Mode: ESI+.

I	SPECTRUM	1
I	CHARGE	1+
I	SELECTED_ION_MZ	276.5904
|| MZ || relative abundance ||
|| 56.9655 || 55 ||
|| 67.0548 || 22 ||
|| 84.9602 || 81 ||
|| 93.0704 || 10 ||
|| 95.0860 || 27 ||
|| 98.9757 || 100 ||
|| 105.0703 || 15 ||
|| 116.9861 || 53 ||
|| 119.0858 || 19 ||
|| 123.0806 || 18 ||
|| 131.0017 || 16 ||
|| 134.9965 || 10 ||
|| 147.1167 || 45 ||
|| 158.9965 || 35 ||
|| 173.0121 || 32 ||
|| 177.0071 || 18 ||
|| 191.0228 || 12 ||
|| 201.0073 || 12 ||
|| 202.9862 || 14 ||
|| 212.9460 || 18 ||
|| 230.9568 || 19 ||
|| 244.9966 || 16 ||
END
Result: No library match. Formula: undetermined. Low-mass fragments fit 67.0548 C5H7+. Eluted at 450 s.

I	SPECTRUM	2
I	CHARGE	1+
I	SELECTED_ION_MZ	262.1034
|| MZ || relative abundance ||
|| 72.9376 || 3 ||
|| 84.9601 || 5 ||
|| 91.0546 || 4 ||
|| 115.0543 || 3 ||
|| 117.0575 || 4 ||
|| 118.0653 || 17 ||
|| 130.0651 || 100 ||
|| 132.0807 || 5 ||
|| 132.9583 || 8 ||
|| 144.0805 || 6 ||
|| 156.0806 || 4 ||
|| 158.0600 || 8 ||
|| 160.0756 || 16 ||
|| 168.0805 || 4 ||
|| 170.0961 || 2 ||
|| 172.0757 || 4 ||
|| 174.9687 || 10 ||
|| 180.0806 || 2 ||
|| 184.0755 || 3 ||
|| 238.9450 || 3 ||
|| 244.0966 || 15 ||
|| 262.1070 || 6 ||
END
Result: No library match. Candidate ion formulas, none certain: C9H16N3O6+ 0.10; C10H20N3OS2+ 0.09. Low-mass fragments fit 118.0653 C8H8N+. Eluted at 411 s.

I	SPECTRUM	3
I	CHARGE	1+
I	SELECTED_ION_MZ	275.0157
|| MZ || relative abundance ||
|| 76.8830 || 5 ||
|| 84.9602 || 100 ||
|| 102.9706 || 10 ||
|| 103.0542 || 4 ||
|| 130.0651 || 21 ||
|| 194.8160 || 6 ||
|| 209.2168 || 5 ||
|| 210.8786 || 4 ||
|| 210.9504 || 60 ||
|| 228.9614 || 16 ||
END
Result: Reads as inorganic or metal-containing ion. Estimated probability 0.80. Eluted at 348 s.

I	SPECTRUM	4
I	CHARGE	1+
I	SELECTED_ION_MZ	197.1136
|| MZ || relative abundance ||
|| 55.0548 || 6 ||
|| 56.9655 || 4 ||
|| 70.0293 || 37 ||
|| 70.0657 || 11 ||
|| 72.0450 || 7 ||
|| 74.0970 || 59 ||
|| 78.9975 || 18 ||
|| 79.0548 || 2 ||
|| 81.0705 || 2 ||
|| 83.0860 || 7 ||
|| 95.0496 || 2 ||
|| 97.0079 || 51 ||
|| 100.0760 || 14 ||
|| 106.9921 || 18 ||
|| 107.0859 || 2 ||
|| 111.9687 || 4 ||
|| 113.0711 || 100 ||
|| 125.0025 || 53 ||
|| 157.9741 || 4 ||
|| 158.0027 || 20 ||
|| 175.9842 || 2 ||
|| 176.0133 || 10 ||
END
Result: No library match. Formula: undetermined. Low-mass fragments fit 83.0860 C6H11+, 55.0548 C4H7+. Eluted at 334 s.

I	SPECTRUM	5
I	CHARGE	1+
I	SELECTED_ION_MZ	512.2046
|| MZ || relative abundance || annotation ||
|| 56.9655 || 11 ||  ||
|| 58.9956 || 25 || C2H3S+ ||
|| 76.0221 || 38 || C2H6NS+ ||
|| 83.0497 || 11 || C5H7O+ ||
|| 84.0449 || 19 || C4H6NO+ ||
|| 105.0701 || 8 || C8H9+ ||
|| 116.0167 || 13 || C4H6NOS+ ||
|| 139.0211 || 7 || C7H7OS+ ||
|| 142.0321 || 11 || C6H8NOS+ ||
|| 162.0219 || 14 || C5H8NO3S+ ||
|| 163.1116 || 37 || C11H15O+ ||
|| 165.0368 || 19 || C9H9OS+ ||
|| 179.0485 || 18 || C5H11N2O3S+ ||
|| 203.0484 || 10 || C7H11N2O3S+ ||
|| 205.1223 || 19 || C13H17O2+ ||
|| 233.0589 || 22 ||  ||
|| 245.0589 || 13 ||  ||
|| 325.0016 || 10 || C13H9O8S+ loss of C10H25N3 ||
|| 343.0113 || 26 || C11H9N3O8S+• ||
|| 361.0225 || 100 ||  ||
|| 365.1525 || 93 || C18H25N2O4S+ loss of C5H9NO4 ||
|| 437.1732 || 17 ||  ||
END
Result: Ion C23H34N3O8S+, likely [M+H]+ of C23H33N3O8S; structure open. Likely class: Carboxylic acids and derivatives. Estimated probability 0.80. Eluted at 450 s.

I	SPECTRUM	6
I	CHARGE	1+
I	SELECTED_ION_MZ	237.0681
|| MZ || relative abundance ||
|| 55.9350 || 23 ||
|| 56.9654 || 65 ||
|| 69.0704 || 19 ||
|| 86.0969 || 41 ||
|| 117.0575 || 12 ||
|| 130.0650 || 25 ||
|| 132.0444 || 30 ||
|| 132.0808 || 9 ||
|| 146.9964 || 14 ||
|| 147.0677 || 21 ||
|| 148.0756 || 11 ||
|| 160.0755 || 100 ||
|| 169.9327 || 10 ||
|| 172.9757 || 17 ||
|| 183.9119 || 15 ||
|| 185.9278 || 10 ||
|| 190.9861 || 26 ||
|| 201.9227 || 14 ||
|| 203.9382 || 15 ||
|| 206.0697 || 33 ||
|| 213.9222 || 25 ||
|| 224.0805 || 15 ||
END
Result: Ion formula probably C11H13N2O2S+. This scan alone may not settle the call. Much of the strong signal is not assigned to this ion. Eluted at 438 s.

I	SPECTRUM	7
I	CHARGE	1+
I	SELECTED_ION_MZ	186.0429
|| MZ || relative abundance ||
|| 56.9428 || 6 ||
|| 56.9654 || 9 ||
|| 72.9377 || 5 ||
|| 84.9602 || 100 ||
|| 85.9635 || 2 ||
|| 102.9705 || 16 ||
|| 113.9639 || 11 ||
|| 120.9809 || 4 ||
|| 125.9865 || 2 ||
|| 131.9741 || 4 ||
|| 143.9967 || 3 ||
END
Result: Reads as inorganic or metal-containing ion. Estimated probability 0.80. Eluted at 310 s.

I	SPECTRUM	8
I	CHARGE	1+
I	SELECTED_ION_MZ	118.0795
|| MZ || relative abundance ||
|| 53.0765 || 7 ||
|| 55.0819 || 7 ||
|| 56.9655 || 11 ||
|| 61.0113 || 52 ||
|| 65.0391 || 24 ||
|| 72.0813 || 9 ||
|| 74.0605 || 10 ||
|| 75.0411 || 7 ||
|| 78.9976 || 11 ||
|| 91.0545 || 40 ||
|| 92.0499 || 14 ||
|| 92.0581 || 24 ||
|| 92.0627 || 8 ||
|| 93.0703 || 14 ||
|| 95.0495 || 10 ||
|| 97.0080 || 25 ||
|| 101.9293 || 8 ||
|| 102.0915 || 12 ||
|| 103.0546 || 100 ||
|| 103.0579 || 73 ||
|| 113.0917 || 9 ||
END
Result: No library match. Formula: undetermined. Low-mass fragments fit 103.0546 C8H7+, 91.0545 C7H7+, 65.0391 C5H5+. Commonly read as 91.0545 (benzyl or tropylium), though other structures fit. Eluted at 294 s.

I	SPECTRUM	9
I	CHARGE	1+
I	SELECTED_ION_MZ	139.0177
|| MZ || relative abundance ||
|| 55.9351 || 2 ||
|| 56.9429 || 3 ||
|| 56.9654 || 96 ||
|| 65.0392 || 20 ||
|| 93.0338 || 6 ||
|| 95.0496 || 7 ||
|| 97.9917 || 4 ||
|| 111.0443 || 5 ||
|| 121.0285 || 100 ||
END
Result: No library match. Formula: undetermined. Low-mass fragments fit 65.0392 C5H5+. Eluted at 375 s.

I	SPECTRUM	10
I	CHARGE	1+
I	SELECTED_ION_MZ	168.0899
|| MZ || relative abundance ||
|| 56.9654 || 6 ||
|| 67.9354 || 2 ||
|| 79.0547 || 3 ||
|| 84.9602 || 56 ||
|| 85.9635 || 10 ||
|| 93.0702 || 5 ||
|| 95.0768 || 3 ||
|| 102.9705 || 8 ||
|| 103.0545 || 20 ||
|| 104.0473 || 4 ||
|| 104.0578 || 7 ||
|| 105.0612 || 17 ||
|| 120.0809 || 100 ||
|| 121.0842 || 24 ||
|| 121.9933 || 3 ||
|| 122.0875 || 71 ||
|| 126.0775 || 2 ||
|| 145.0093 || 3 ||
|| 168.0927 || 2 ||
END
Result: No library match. Formula: undetermined. Low-mass fragments fit 120.0809 C8H10N+, 103.0545 C8H7+, 93.0702 C7H9+. Commonly read as 120.0809 (phenylalanine immonium), though other structures fit. Eluted at 325 s.

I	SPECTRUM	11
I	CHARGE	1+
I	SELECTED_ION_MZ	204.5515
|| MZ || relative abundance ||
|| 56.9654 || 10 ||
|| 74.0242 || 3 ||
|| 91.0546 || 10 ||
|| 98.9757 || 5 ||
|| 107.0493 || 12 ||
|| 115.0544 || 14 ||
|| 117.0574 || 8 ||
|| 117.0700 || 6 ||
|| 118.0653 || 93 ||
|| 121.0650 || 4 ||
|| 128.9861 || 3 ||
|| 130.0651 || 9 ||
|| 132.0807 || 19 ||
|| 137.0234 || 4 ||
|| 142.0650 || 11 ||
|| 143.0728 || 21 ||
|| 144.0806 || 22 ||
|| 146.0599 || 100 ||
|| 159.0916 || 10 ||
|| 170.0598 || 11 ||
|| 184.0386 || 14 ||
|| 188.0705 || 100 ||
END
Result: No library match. Formula: undetermined. Eluted at 371 s.

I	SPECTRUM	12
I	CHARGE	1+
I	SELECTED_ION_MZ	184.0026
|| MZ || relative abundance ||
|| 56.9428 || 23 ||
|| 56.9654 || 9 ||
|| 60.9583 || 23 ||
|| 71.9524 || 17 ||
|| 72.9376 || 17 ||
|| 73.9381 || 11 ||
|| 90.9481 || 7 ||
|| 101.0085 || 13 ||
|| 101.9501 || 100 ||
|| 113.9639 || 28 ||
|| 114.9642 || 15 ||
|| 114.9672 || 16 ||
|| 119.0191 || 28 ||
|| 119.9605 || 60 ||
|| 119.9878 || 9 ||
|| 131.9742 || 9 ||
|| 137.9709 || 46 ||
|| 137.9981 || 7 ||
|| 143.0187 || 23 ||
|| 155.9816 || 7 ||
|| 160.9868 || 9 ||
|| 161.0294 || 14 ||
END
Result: Reads as inorganic or metal-containing ion. This scan alone may not settle the call. Estimated probability 0.78. Eluted at 415 s.

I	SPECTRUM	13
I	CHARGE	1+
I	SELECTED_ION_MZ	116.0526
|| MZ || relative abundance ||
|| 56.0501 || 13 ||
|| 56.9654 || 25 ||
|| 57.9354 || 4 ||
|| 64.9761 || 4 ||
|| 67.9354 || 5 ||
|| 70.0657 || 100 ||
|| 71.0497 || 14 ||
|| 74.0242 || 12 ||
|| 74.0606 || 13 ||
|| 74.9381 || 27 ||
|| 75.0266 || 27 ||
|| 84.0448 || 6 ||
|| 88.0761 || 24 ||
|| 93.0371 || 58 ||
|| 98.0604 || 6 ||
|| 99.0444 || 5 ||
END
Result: Ion formula probably C5H10NS+. This spectrum alone may not be enough to confirm it. Eluted at 300 s.

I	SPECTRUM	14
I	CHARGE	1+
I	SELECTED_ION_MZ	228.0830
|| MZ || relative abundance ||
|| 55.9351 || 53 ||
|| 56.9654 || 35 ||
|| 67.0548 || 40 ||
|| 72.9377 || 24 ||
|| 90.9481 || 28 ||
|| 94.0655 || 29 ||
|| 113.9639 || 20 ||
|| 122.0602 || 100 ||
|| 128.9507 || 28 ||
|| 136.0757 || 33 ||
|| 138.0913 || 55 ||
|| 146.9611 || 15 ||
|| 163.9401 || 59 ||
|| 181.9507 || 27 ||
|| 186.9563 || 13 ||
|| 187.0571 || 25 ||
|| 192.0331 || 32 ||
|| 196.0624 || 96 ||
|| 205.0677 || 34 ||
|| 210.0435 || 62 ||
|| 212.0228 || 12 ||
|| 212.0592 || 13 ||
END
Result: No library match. Formula: undetermined. Low-mass fragments fit 67.0548 C5H7+. Eluted at 514 s.

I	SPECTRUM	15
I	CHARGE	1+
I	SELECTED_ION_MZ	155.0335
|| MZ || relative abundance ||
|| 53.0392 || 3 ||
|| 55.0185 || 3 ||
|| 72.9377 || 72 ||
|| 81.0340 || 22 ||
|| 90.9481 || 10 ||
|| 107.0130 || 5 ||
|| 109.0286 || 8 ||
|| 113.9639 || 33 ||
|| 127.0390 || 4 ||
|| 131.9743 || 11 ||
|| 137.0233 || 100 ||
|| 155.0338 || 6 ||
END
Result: [M+H]+ of C7H6O4; a weak lead is 2,5-dihydroxybenzoic acid, O=C(O)c1cc(O)ccc1O or something close to it. Much of the strong signal is not assigned to this ion. Eluted at 385 s.

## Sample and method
Source: Arabidopsis thaliana
Acquired on: Q Exactive
Method: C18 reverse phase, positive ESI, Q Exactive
Setting: far-red enriched light
Genotype: sulfotransferase 2a mutant
Material: leaves
Extract: methanol-water (1:1)
Time: 6 h after wounding
Treatment: wounding
Dataset: Athaliana WT mutant 0-6h positive mode
Repository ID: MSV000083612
